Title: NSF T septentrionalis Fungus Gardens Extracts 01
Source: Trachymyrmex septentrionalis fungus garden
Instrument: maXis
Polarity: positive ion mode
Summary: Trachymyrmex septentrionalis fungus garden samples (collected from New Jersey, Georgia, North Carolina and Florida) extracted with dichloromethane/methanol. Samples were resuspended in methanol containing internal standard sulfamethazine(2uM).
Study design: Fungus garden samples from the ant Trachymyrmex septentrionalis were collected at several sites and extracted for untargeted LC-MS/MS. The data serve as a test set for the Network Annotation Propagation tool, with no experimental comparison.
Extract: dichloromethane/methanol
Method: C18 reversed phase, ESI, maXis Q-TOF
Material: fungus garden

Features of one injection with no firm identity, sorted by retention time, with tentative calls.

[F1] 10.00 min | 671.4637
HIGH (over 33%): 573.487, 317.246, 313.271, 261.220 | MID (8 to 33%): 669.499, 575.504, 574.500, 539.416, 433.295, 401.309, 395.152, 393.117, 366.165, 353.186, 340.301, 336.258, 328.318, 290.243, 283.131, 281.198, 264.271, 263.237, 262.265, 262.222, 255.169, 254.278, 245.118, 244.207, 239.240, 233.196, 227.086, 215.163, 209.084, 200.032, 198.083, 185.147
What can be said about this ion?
Probably PA 34:3, C37H67O8P, as [M+H]+.

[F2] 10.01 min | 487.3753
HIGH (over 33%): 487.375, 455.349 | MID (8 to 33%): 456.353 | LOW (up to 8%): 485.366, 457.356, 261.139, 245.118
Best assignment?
Ion formula probably C31H51O4+. This scan alone may not settle the call.

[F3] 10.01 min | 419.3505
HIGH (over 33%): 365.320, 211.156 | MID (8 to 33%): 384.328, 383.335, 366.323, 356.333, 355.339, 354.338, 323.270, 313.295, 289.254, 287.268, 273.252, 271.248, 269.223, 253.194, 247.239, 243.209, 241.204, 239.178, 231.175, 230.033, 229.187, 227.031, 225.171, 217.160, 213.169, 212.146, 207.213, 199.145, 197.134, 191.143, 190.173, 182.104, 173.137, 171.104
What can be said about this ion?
Ion formula probably C27H47O3+. Much of the strong signal is not assigned to this ion.
